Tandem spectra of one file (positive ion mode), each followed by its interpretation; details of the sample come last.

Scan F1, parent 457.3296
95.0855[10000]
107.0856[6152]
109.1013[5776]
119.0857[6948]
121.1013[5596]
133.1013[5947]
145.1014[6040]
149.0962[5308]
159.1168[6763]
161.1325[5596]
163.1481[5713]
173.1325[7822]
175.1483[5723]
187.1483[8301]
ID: Small ions: 173.1325 C13H17+, 163.1481 C12H19+, 161.1325 C12H17+, 159.1168 C12H15+, 145.1014 C11H13+, 133.1013 C10H13+, 119.0857 C9H11+, 109.1013 C8H13+, 107.0856 C8H11+, 95.0855 C7H11+. Eluted at 4.3 min.

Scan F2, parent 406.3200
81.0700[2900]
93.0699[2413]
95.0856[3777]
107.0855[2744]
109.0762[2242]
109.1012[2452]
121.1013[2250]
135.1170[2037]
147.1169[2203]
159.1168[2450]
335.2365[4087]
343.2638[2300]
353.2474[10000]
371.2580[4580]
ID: Small ions: 159.1168 C12H15+, 147.1169 C11H15+, 135.1170 C10H15+, 109.1012 C8H13+, 109.0762 C6H9N2+, 107.0855 C8H11+, 95.0856 C7H11+, 93.0699 C7H9+, 81.0700 C6H9+. Eluted at 4.4 min.

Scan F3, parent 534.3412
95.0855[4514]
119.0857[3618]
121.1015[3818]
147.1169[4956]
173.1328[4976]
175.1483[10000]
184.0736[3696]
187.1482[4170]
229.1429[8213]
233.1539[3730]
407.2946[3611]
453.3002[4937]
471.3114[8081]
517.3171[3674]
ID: Neutral losses: NH3 to 517.3171. Tentative formulas, best first: C30H48NO7+, score 0.71; C27H52NO7S+, score 0.10. Under C30H48NO7+: assigned ions: 517.3171 C30H45O7+, 471.3114 C29H43O5+, 453.3002 C29H41O4+, 407.2946 C28H39O2+, 233.1539 C15H21O2+, 229.1429 C12H21O4+, 187.1482 C14H19+, 175.1483 C13H19+, 173.1328 C13H17+, 147.1169 C11H15+, 119.0857 C9H11+, 95.0855 C7H11+. Eluted at 4.5 min.

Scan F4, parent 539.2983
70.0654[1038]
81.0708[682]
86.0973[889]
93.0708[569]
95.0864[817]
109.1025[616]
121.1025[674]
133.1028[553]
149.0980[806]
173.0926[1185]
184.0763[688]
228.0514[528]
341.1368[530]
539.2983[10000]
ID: Small ions: 109.1025 C8H13+, 95.0864 C7H11+, 93.0708 C7H9+, 86.0973 C5H12N+, 81.0708 C6H9+, 70.0654 C4H8N+. Possible markers: 86.0973 (leucine or isoleucine immonium), 70.0654 (proline immonium). Eluted at 4.5 min.

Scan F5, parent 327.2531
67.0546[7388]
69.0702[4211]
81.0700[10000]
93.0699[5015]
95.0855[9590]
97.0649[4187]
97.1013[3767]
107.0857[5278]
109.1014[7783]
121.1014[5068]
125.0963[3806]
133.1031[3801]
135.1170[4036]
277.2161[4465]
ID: C19H35O4+; most likely C19H34O4 as [M+H]+. No structure assigned. (p = 0.80). Eluted at 4.6 min.
Assigned peaks: 67.0546: C5H7+ | 69.0702: C5H9+ | 81.0700: C6H9+ | 93.0699: C7H9+ | 95.0855: C7H11+ | 97.0649: C6H9O+ | 97.1013: C7H13+ | 107.0857: C8H11+ | 109.1014: C8H13+ | 125.0963: C8H13O+ | 135.1170: C10H15+ | 277.2161: C18H29O2+ (CH6O2 lost)

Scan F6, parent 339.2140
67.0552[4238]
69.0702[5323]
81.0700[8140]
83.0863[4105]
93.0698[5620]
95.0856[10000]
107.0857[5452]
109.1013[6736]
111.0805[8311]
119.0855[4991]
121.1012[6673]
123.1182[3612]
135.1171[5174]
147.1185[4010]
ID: Small ions: 135.1171 C10H15+, 123.1182 C9H15+, 119.0855 C9H11+, 109.1013 C8H13+, 107.0857 C8H11+, 95.0856 C7H11+, 93.0698 C7H9+, 83.0863 C6H11+, 81.0700 C6H9+, 69.0702 C5H9+, 67.0552 C5H7+. Eluted at 4.6 min.

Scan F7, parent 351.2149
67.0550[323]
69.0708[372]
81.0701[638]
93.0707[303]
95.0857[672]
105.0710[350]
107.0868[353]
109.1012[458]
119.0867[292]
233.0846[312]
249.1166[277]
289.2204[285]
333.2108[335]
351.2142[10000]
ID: Ion formula probably C18H32NaO5+. (p = 0.72). Eluted at 4.6 min.
Assigned peaks: 67.0550: C5H7+ | 69.0708: C5H9+ | 81.0701: C6H9+ | 93.0707: C7H9+ | 95.0857: C7H11+ | 105.0710: C8H9+ | 107.0868: C8H11+ | 109.1012: C8H13+ | 119.0867: C9H11+ | 351.2142: precursor

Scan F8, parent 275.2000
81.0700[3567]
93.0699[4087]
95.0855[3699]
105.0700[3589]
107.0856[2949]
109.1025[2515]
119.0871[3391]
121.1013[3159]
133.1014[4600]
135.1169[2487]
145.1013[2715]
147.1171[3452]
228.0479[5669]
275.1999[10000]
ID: Composition C18H27O2+; not identified further. Possibly formed in the source. (p = 1.00). Eluted at 4.7 min.
Assigned peaks: 81.0700: C6H9+ | 93.0699: C7H9+ | 95.0855: C7H11+ | 105.0700: C8H9+ | 107.0856: C8H11+ | 109.1025: C8H13+ | 133.1014: C10H13+ | 135.1169: C10H15+ | 145.1013: C11H13+ | 147.1171: C11H15+ | 275.1999: precursor

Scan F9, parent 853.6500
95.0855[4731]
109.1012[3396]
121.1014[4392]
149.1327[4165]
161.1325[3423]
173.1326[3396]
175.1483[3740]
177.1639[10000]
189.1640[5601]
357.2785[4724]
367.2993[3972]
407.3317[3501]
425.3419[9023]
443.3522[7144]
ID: Small ions: 173.1326 C13H17+, 161.1325 C12H17+, 149.1327 C11H17+, 109.1012 C8H13+, 95.0855 C7H11+. Eluted at 5.0 min.

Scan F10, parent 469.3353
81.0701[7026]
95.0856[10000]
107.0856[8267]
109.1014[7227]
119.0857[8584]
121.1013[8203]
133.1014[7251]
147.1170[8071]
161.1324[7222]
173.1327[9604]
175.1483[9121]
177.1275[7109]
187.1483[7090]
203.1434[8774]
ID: Small ions: 173.1327 C13H17+, 161.1324 C12H17+, 147.1170 C11H15+, 133.1014 C10H13+, 119.0857 C9H11+, 109.1014 C8H13+, 107.0856 C8H11+, 95.0856 C7H11+, 81.0701 C6H9+. Eluted at 5.1 min.

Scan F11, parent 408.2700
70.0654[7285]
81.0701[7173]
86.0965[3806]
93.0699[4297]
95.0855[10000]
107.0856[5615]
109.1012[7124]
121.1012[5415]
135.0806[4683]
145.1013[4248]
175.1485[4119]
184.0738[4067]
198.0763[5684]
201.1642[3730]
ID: Small ions: 145.1013 C11H13+, 109.1012 C8H13+, 107.0856 C8H11+, 95.0855 C7H11+, 93.0699 C7H9+, 86.0965 C5H12N+, 81.0701 C6H9+, 70.0654 C4H8N+. Possible markers: 70.0654 (proline immonium). Eluted at 5.1 min.

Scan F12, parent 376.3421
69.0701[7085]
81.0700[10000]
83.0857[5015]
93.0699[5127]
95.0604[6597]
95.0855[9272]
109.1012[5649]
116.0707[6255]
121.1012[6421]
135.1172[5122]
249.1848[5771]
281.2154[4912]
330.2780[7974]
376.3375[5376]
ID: Small ions: 135.1172 C10H15+, 116.0707 C5H10NO2+, 109.1012 C8H13+, 95.0855 C7H11+, 95.0604 C5H7N2+, 93.0699 C7H9+, 83.0857 C6H11+, 81.0700 C6H9+, 69.0701 C5H9+. Tentative formulas, best first: C21H46NO4+, score 0.40. Eluted at 5.1 min.

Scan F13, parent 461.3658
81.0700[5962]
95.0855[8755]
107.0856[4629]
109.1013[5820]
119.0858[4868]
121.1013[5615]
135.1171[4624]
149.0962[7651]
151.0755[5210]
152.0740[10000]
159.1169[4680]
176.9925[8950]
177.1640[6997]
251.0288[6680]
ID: Small ions: 159.1169 C12H15+, 135.1171 C10H15+, 119.0858 C9H11+, 109.1013 C8H13+, 107.0856 C8H11+, 95.0855 C7H11+, 81.0700 C6H9+. Eluted at 5.2 min.

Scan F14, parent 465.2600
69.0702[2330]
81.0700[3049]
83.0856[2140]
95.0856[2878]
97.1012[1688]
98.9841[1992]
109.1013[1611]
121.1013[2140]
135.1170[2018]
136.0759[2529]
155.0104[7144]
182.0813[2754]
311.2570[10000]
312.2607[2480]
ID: Ion formula probably C22H42O8P+. (p = 0.81). Eluted at 5.2 min.
Assigned peaks: 69.0702: C5H9+ | 81.0700: C6H9+ | 83.0856: C6H11+ | 95.0856: C7H11+ | 97.1012: C7H13+ | 98.9841: H4O4P+ | 109.1013: C8H13+ | 135.1170: C10H15+ | 155.0104: C3H8O5P+ | 311.2570: C19H35O3+

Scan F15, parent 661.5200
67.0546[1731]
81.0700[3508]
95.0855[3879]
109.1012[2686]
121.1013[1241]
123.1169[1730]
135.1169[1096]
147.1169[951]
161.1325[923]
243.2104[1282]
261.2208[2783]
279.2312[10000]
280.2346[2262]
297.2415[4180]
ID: Small ions: 161.1325 C12H17+, 147.1169 C11H15+, 135.1169 C10H15+, 123.1169 C9H15+, 109.1012 C8H13+, 95.0855 C7H11+, 81.0700 C6H9+, 67.0546 C5H7+. Eluted at 5.2 min.

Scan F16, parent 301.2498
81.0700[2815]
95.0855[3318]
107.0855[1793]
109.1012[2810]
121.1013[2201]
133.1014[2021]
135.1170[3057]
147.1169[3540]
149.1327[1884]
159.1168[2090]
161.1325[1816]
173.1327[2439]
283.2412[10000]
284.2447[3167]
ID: Neutral losses: H2O to 283.2412. Tentative formulas, best first: C21H33O+, score 0.77. Under C21H33O+: main product ions: 283.2412 C21H31+, 173.1327 C13H17+, 161.1325 C12H17+, 159.1168 C12H15+, 149.1327 C11H17+, 147.1169 C11H15+, 135.1170 C10H15+, 133.1014 C10H13+, 109.1012 C8H13+, 107.0855 C8H11+, 95.0855 C7H11+, 81.0700 C6H9+. Eluted at 5.2 min.

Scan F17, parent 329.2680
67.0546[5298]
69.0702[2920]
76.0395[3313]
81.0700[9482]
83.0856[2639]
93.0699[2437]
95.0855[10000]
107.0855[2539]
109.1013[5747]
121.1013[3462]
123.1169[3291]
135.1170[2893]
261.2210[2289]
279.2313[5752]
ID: C19H37O4+; most likely C19H36O4 as [M+H]+. No structure assigned. (p = 0.85). Eluted at 5.3 min.
Assigned peaks: 67.0546: C5H7+ | 69.0702: C5H9+ | 81.0700: C6H9+ | 83.0856: C6H11+ | 93.0699: C7H9+ | 95.0855: C7H11+ | 107.0855: C8H11+ | 109.1013: C8H13+ | 123.1169: C9H15+ | 135.1170: C10H15+ | 261.2210: C18H29O+ (CH8O3 lost) | 279.2313: C18H31O2+ (CH6O2 lost)

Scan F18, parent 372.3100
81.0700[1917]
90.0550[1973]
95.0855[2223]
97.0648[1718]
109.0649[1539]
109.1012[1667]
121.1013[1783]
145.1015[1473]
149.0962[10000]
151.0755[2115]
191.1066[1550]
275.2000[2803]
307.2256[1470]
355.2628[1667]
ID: Ion formula probably C21H42NO4+. (p = 0.59). Eluted at 5.3 min.
Assigned peaks: 81.0700: C6H9+ | 90.0550: C3H8NO2+ | 95.0855: C7H11+ | 97.0648: C6H9O+ | 109.0649: C7H9O+ | 109.1012: C8H13+ | 145.1015: C11H13+ | 149.0962: C10H13O+ | 151.0755: C9H11O2+ | 191.1066: C12H15O2+

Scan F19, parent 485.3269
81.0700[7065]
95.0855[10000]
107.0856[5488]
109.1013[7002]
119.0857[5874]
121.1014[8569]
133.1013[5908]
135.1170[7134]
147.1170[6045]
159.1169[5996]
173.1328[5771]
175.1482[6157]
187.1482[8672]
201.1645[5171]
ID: Small ions: 173.1328 C13H17+, 159.1169 C12H15+, 147.1170 C11H15+, 135.1170 C10H15+, 133.1013 C10H13+, 119.0857 C9H11+, 109.1013 C8H13+, 107.0856 C8H11+, 95.0855 C7H11+, 81.0700 C6H9+. Eluted at 5.3 min.

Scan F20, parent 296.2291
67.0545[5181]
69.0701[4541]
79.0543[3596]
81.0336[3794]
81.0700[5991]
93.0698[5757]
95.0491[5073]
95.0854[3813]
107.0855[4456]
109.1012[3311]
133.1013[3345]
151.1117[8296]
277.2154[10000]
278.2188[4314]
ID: A weak lead: FA 18:3;O, C18H30O3, [M+H]+. The selected precursor is its M+1 isotope peak. (p = 0.52). Eluted at 5.3 min.

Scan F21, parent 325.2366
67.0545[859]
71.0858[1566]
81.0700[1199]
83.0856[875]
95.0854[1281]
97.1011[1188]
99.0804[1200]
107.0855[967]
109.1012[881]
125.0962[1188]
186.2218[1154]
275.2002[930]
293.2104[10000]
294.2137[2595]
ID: A weak lead: FA 18:3;O2 methyl ester, C19H32O4, [M+H]+. (p = 0.64). Eluted at 5.4 min.
Assigned peaks: 67.0545: C5H7+ | 71.0858: C5H11+ | 81.0700: C6H9+ | 83.0856: C6H11+ | 95.0854: C7H11+ | 97.1011: C7H13+ | 99.0804: C6H11O+ | 107.0855: C8H11+ | 109.1012: C8H13+ | 125.0962: C8H13O+ | 275.2002: C18H27O2+ (CH6O2 lost) | 293.2104: C18H29O3+ (CH4O lost)

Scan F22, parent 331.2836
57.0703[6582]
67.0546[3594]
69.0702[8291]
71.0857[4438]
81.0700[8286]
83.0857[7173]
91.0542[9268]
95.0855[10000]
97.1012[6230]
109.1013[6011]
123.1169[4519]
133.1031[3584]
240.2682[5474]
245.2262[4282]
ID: [M+H]+ of C19H38O4; a weak lead is methyl 10,18-dihydroxyoctadecanoate, COC(=O)CCCCCCCCC(O)CCCCCCCCO or something close to it. (p = 0.51). Eluted at 5.5 min.
Chance of each structure for C19H38O4 [M+H]+: methyl 9,18-dihydroxyoctadecanoate, COC(=O)CCCCCCCC(O)CCCCCCCCCO, p=0.18 | methyl 10,18-dihydroxyoctadecanoate, COC(=O)CCCCCCCCC(O)CCCCCCCCO, p=0.16 | methyl 9,10-dihydroxyoctadecanoate, CCCCCCCCC(O)C(O)CCCCCCCC(=O)OC, p=0.04 | not listed, p=0.62
Assigned peaks: 57.0703: C4H9+ | 67.0546: C5H7+ | 69.0702: C5H9+ | 71.0857: C5H11+ | 81.0700: C6H9+ | 83.0857: C6H11+ | 91.0542: C7H7+ | 95.0855: C7H11+ | 97.1012: C7H13+ | 109.1013: C8H13+ | 123.1169: C9H15+ | 245.2262: C18H29+ (CH10O4 lost)

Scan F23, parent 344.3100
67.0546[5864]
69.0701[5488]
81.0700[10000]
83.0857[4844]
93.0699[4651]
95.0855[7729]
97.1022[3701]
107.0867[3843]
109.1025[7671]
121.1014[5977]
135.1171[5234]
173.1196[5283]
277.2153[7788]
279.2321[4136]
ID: Small ions: 135.1171 C10H15+, 109.1025 C8H13+, 107.0867 C8H11+, 97.1022 C7H13+, 95.0855 C7H11+, 93.0699 C7H9+, 83.0857 C6H11+, 81.0700 C6H9+, 69.0701 C5H9+, 67.0546 C5H7+. Eluted at 5.6 min.

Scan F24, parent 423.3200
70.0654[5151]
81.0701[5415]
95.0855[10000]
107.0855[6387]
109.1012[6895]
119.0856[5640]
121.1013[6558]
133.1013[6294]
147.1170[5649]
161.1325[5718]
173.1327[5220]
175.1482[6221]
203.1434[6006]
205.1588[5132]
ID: Small ions: 173.1327 C13H17+, 161.1325 C12H17+, 147.1170 C11H15+, 133.1013 C10H13+, 119.0856 C9H11+, 109.1012 C8H13+, 107.0855 C8H11+, 95.0855 C7H11+, 81.0701 C6H9+, 70.0654 C4H8N+. Possible markers: 70.0654 (proline immonium). Tentative formulas, best first: C24H43N2O4+, score 0.35. Eluted at 5.6 min.

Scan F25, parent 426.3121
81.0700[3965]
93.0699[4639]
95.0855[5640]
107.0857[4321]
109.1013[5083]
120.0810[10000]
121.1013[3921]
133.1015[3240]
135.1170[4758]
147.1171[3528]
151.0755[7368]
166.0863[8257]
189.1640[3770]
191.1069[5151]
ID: Small ions: 147.1171 C11H15+, 135.1170 C10H15+, 133.1015 C10H13+, 120.0810 C8H10N+, 109.1013 C8H13+, 107.0857 C8H11+, 95.0855 C7H11+, 93.0699 C7H9+, 81.0700 C6H9+. Possible markers: 120.0810 (phenylalanine immonium). Tentative formulas, best first: C26H40N3O2+, score 0.14; C24H45NO3P+, score 0.09. Eluted at 5.7 min.

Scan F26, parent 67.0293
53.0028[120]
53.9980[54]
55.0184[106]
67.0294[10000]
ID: Ion formula probably C3H3N2+. Possibly formed in the source. Eluted at 7.6 min.

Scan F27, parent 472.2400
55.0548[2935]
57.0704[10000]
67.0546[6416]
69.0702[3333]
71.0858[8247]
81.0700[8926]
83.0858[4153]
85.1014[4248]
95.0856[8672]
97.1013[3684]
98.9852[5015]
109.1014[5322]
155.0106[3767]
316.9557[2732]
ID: Small ions: 109.1014 C8H13+, 97.1013 C7H13+, 95.0856 C7H11+, 85.1014 C6H13+, 83.0858 C6H11+, 81.0700 C6H9+, 71.0858 C5H11+, 69.0702 C5H9+, 67.0546 C5H7+, 57.0704 C4H9+, 55.0548 C4H7+. Eluted at 7.8 min.

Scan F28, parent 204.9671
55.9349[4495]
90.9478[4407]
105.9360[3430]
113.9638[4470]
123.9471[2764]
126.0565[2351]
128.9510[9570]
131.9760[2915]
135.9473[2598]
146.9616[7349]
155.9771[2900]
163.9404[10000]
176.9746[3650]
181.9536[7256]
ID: Reads as inorganic or metal-containing ion. (p = 0.80). Eluted at 8.2 min.

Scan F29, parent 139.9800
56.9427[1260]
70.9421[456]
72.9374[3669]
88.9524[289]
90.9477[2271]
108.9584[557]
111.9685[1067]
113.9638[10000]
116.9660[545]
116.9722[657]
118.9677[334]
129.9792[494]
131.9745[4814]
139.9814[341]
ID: Reads as inorganic or metal-containing ion. (p = 0.80). Eluted at 8.2 min.

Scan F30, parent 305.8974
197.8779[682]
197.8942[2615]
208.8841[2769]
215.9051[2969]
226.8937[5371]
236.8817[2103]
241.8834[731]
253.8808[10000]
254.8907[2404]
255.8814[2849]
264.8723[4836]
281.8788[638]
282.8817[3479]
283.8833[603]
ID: Reads as inorganic or metal-containing ion. (p = 0.80). Eluted at 8.3 min.

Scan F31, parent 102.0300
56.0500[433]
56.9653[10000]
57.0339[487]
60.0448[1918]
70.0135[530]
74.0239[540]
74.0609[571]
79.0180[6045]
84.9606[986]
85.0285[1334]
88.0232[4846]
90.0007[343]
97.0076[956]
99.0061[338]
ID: Small ions: 85.0285 C4H5O2+, 74.0239 C2H4NO2+. Eluted at 9.0 min.

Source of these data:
Organism: Mus musculus
Instrument: Q Exactive
Preparation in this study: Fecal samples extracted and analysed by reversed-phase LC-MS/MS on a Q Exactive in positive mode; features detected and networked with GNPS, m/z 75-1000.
Time: age 10 weeks
Treatment: intermittent hypoxia and hypercapnia
Health: obstructive sleep apnea model
Material: feces
Medium: high-fat diet
Method: RPLC positive mode Q Exactive
Genotype: Ldlr knockout
Data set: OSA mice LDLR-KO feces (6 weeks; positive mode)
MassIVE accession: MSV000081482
